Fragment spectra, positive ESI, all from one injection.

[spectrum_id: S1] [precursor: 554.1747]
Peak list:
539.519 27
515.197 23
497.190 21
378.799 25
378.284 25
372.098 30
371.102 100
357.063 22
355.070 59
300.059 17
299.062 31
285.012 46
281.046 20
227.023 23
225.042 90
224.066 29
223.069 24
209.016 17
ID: Likely siloxane background ion. A better scan would help confirm this. Eluted at 10.3 min.

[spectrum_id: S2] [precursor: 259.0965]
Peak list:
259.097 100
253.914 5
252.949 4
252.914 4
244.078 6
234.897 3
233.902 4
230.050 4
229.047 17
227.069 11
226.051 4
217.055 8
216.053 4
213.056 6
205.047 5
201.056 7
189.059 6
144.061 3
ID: The ion is C15H15O4+. Eluted at 10.7 min.

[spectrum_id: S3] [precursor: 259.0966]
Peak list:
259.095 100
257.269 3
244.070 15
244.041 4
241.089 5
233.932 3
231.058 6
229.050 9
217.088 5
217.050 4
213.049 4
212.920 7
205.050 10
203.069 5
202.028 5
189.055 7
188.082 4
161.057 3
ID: The ion is C15H15O4+. Eluted at 10.7 min.

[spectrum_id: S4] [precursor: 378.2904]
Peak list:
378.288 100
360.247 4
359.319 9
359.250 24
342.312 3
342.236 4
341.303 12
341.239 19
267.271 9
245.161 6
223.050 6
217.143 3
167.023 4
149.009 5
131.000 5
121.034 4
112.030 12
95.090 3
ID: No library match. Formula: undetermined. Mass differences fit HCl to 342.312. Eluted at 10.4 min.

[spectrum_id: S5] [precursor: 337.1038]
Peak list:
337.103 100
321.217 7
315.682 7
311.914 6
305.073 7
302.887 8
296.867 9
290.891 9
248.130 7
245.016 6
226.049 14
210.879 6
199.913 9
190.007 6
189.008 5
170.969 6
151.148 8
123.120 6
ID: Tentative composition C18H18NaO5+. A better scan would help confirm this. Eluted at 10.3 min.

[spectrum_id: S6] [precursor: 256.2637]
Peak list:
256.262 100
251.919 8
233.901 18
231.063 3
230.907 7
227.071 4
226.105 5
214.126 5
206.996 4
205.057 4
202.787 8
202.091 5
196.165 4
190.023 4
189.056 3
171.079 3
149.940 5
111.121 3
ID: Tentative composition C16H34NO+. A better scan would help confirm this. Eluted at 10.5 min.

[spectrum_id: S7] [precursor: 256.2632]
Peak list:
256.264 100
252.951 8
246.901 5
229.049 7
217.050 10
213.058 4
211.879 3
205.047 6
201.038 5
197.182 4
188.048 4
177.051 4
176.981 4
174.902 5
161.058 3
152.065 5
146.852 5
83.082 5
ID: Tentative composition C16H34NO+. Eluted at 10.5 min.

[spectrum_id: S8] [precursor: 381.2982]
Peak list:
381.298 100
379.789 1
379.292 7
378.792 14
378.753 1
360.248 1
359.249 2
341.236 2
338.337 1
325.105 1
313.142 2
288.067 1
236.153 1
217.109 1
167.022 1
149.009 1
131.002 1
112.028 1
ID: Tentative composition C21H42NaO4+. Another ion of the same compound would help confirm this. Eluted at 10.4 min.

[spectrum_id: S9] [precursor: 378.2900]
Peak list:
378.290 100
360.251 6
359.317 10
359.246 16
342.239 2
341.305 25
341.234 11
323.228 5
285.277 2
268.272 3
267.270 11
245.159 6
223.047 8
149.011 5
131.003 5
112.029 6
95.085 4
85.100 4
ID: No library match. Formula: undetermined. Fragments with one fitting formula: 95.085 C7H11+, 85.100 C6H13+. Eluted at 10.4 min.

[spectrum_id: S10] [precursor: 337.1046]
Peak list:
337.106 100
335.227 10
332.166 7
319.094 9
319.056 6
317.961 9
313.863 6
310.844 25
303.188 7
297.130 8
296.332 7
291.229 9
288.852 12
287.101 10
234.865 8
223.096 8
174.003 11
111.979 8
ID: Tentative composition C18H18NaO5+. A better scan would help confirm this. Eluted at 10.3 min.

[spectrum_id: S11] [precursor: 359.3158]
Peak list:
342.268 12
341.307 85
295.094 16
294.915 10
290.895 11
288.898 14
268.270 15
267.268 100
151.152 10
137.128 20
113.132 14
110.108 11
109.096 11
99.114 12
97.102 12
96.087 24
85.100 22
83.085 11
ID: Ion C21H43O4+, likely [M+H]+ of C21H42O4; structure open. Likely class: Glycerolipids. Eluted at 10.4 min.
Annotated peaks: m/z 341.307 C21H41O3+; m/z 267.268 C18H35O+; m/z 113.132 C8H17+; m/z 97.102 C7H13+; m/z 85.100 C6H13+; m/z 83.085 C6H11+

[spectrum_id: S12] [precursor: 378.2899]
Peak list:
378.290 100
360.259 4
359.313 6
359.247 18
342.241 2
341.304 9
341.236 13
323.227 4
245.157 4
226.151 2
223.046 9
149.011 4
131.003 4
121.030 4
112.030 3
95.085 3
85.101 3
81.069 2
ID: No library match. Formula: undetermined. Fragments with one fitting formula: 85.101 C6H13+. Eluted at 10.4 min.

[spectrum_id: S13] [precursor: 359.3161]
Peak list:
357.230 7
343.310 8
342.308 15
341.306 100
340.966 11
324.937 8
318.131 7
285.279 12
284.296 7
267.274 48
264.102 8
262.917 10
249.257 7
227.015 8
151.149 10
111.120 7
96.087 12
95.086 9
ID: Ion C21H43O4+, likely [M+H]+ of C21H42O4; structure open. Eluted at 10.3 min.
Annotated peaks: m/z 341.306 C21H41O3+; m/z 285.279 C18H37O2+; m/z 249.257 C18H33+; m/z 151.149 C11H19+; m/z 95.086 C7H11+

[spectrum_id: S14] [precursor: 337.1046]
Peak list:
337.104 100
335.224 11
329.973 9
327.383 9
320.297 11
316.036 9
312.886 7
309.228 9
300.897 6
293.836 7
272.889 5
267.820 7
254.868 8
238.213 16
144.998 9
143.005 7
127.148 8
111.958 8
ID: Tentative composition C18H18NaO5+. A better scan would help confirm this. Eluted at 10.3 min.

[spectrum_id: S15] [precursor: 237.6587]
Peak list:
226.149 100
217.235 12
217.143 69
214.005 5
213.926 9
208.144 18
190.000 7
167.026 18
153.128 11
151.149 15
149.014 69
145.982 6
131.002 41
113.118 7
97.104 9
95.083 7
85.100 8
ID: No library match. Formula: undetermined. Eluted at 10.4 min.

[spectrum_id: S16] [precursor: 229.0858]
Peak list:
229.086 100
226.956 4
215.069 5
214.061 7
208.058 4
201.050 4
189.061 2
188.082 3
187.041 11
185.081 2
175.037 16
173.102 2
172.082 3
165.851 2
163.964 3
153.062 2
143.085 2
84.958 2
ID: The ion is C14H13O3+. Eluted at 10.5 min.

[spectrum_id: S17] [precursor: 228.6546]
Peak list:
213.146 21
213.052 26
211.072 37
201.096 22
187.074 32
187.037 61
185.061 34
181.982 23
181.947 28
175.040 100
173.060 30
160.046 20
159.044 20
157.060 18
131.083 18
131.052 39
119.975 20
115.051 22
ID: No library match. Formula: undetermined. Eluted at 10.5 min.

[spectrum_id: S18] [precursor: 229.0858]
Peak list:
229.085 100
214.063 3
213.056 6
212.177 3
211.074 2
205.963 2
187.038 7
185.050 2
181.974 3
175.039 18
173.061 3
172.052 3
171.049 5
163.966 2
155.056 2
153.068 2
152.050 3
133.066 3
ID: Ion C14H13O3+, likely [M+H]+ of C14H12O3; structure open. Likely class: Coumarins and derivatives. Eluted at 10.5 min.
Annotated peaks: m/z 229.085 C14H13O3+ precursor; m/z 213.056 C13H9O3+; m/z 211.074 C14H11O2+; m/z 187.038 C11H7O3+; m/z 175.039 C10H7O3+; m/z 153.068 C12H9+
Candidates, with the chance of each: 18% Marmesin, CC(C)(O)C1Cc2cc3ccc(=O)oc3cc2O1 as [M+H-H2O]+; 6% angenomalin, C=C(C)C1Cc2c(ccc3ccc(=O)oc23)O1 as [M+H]+; 76% none of these

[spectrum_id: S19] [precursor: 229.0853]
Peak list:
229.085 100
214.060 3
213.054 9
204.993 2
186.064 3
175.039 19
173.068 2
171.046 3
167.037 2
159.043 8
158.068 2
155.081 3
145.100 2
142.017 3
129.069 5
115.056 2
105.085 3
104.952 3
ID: Ion C14H13O3+, likely [M+H]+ of C14H12O3; structure open. Likely class: Coumarins and derivatives. Eluted at 10.5 min.
Annotated peaks: m/z 229.085 C14H13O3+ precursor; m/z 213.054 C13H9O3+; m/z 175.039 C10H7O3+; m/z 159.043 C10H7O2+; m/z 145.100 C11H13+; m/z 129.069 C10H9+
Candidates, with the chance of each: 7% angenomalin, C=C(C)C1Cc2c(ccc3ccc(=O)oc23)O1 as [M+H]+; 5% Seselin, CC1(C)C=Cc2c(ccc3ccc(=O)oc23)O1 as [M+H]+; 4% Marmesin, CC(C)(O)C1Cc2cc3ccc(=O)oc3cc2O1 as [M+H-H2O]+; 4% 2-prop-1-en-2-yl-2,3-dihydrofuro[2,3-g]chromen-6-one, C=C(C)C1Cc2cc3oc(=O)ccc3cc2O1 as [M+H]+; 80% none of these

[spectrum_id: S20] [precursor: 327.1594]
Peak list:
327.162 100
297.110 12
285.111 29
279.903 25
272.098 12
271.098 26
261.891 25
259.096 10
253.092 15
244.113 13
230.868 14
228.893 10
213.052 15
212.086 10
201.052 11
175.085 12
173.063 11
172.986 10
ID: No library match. Formula: undetermined. Mass differences fit C3H6 to 285.111, C4H8 to 271.098, C5H8 to 259.096. Eluted at 10.7 min.

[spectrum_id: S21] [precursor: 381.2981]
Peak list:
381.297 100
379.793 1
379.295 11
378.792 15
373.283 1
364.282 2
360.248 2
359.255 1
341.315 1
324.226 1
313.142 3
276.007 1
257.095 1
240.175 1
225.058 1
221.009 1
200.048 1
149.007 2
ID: The ion is C21H42NaO4+. Another ion of the same compound would help confirm this. Eluted at 10.4 min.

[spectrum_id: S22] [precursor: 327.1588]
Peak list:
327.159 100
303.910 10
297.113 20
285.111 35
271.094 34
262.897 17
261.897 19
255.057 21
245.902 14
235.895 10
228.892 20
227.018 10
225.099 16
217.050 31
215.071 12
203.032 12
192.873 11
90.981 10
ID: Ion C20H23O4+, likely [M+H]+ of C20H22O4; structure open. Eluted at 10.7 min.

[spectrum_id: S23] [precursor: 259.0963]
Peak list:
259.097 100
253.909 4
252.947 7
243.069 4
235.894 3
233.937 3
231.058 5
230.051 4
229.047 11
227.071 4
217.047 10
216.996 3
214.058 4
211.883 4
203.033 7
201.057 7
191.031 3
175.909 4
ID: The ion is C15H15O4+. Eluted at 10.7 min.

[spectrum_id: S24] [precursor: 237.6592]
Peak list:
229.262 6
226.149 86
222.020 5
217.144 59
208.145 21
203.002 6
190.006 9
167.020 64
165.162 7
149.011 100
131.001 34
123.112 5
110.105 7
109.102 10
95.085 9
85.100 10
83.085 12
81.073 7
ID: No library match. Formula: undetermined. Eluted at 10.4 min.

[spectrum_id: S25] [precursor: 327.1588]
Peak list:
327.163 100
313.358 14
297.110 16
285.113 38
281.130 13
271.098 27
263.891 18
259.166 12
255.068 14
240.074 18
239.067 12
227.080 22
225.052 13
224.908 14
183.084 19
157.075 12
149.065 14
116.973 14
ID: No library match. Formula: undetermined. Mass differences fit C3H6 to 285.113, C4H8 to 271.098. Eluted at 10.6 min.

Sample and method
Species: Citrus sinensis
MS platform: maXis 4G
Preparation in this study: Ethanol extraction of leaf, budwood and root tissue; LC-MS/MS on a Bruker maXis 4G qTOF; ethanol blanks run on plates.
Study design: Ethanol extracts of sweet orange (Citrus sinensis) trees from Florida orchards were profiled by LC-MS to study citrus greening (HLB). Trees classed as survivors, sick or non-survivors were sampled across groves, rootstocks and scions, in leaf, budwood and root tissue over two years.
Run details: strain: Hamlin scion; setting: orchard grove; extract: ethanol; genotype: rootstock Swingle; disease rating: 3; health: Sick; material: Roots
Title: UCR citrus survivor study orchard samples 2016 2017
Tags: citrus, HLB, greening, leaf, orange, orchard
